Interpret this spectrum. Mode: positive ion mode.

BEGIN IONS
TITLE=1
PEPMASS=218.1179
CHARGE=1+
95.0856 4 C7H11+
97.0650 2 C6H9O+
101.0601 1 C5H9O2+
109.0654 2 C7H9O+
109.1012 4 C8H13+
113.0600 26 C6H9O2+
123.0805 3
137.0965 10 C9H13O+
155.0702 2
155.1069 12
165.0914 6 C10H13O2+
183.1022 17
201.1126 17
218.1178 100 C13H16NO2+ precursor
END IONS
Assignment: Tentative composition C13H16NO2+. Confidence 0.55. tR 2.8 min.

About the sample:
Organism or sample type: Homo sapiens
MS platform: Q Exactive
This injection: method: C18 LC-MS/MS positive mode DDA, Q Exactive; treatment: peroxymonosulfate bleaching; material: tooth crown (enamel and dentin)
Project: phase 3 300 human teeth samples
